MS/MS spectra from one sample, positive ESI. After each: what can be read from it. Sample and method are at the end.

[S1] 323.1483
109.102:24(C8H13+) 123.081:33(C8H11O+) 179.072:22(C10H11O3+) 191.070:25(C9H12NaO3+) 193.085:23(C9H14NaO3+) 209.079:25(C9H14NaO4+) 235.133:56 265.106:56(C12H18NaO5+ loss of C3H6O) 267.122:22(C12H20NaO5+ loss of C3H4O) 323.147:100(C15H24NaO6+ (precursor))
Best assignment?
Best ion formula, uncertain: C15H24NaO6+. Estimated probability 0.66. It comes off at 10.9 min.

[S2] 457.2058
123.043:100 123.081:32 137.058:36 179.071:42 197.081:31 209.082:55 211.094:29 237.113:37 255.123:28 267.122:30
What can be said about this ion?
Candidate ion formulas, none certain: C20H34NaO10+ 0.09. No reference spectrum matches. It comes off at 10.8 min.

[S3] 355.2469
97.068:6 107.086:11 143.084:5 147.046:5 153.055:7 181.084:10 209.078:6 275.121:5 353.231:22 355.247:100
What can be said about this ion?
The ion is C18H36NaO5+. This ion alone may not settle the call. It comes off at 5.3 min.

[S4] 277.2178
79.055:43(C6H7+) 91.055:28(C7H7+) 93.072:39(C7H9+) 105.072:41(C8H9+) 119.087:25(C9H11+) 133.102:28(C10H13+) 135.118:26(C10H15+) 205.078:100 233.072:64 277.220:30(C18H29O2+ (precursor))
Best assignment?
The ion is C18H29O2+. Estimated probability 0.99. It comes off at 5.2 min.

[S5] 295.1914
81.072:8(C6H9+) 95.087:8(C7H11+) 109.066:18(C7H9O+) 119.087:9(C9H11+) 123.081:7(C8H11O+) 123.117:7(C9H15+) 133.101:12(C10H13+) 137.061:100(C8H9O2+) 138.065:11 151.113:11(C10H15O+)
Best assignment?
Ion C17H27O4+, likely [M+H]+ of C17H26O4; structure open. Estimated probability 0.81. It comes off at 5.7 min.

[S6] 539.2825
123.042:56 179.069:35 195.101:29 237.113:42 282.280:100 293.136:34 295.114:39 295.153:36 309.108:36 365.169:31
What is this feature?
Formula: undetermined. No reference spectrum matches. It comes off at 10.2 min.

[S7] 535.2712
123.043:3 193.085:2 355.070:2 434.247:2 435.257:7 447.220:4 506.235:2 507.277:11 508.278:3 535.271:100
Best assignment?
Mass differences fit CO to 507.277. Formula: undetermined. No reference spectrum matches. It comes off at 8.9 min.

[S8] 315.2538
81.071:51(C6H9+) 93.071:31(C7H9+) 95.086:100(C7H11+) 109.102:71(C8H13+) 121.102:19(C9H13+) 133.102:19(C10H13+) 135.118:28(C10H15+) 149.134:22(C11H17+) 256.265:62 279.233:24(C18H31O2+ loss of 2 H2O)
Best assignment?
Ion C18H35O4+, likely [M+H]+ of C18H34O4; structure open. Estimated probability 0.74. It comes off at 5.9 min.

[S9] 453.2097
123.043:91(C5H8NaO2+) 137.058:48(C6H10NaO2+) 193.086:33 197.080:33(C8H14NaO4+) 209.080:100(C9H14NaO4+) 223.094:36(C10H16NaO4+) 235.131:53(C12H20NaO3+) 237.113:60 251.125:41 267.122:34(C12H20NaO5+)
Annotation?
Ion C21H34NaO9+, likely [M+Na]+ of C21H34O9; structure open. A better scan would help confirm this. Estimated probability 0.72. It comes off at 12.3 min.

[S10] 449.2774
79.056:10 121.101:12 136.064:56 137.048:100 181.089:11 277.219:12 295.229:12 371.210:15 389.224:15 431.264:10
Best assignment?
Small ions: 79.056 C6H7+. Candidate ion formulas, none certain: C23H37N4O5+ 0.17. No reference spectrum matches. It comes off at 5.4 min.

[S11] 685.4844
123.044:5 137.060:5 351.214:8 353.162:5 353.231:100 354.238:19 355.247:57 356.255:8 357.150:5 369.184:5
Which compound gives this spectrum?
Candidate ion formulas, none certain: C38H70O8P+ 0.36. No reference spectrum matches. It comes off at 5.5 min.

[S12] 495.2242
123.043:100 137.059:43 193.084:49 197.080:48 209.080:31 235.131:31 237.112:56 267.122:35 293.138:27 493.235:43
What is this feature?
Candidate ion formulas, none certain: C23H36NaO10+ 0.11. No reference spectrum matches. It comes off at 12.7 min.

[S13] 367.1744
121.064:24(C6H10NaO+) 123.043:29(C5H8NaO2+) 123.082:37(C8H11O+) 179.068:59 193.086:32 209.079:46(C9H14NaO4+) 223.099:28(C12H15O4+) 235.132:24(C12H20NaO3+) 237.111:100(C11H18NaO4+) 365.193:27
What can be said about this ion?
Best ion formula, uncertain: C17H28NaO7+. This spectrum alone may not be enough to confirm it. Estimated probability 0.70. It comes off at 11.7 min.

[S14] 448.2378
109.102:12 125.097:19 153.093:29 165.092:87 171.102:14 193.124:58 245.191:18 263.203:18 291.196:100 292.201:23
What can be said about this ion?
Small ions: 109.102 C8H13+. Formula: undetermined. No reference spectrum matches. It comes off at 4.9 min.

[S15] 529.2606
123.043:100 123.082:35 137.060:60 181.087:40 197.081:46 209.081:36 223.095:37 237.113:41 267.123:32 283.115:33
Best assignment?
Candidate ion formulas, none certain: C31H38NaO6+ 0.08. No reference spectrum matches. It comes off at 10.8 min.

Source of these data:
Species: Zea mays
Acquired on: maXis
Preparation in this study: Foodomics extraction protocol for silage samples; LC-MS on a maXis QTOF instrument.
Sample metadata: treatment: after ensiling; material: corn silage
Study: Corn silage samples 2017-2018
Keywords: silage, fermented
Repository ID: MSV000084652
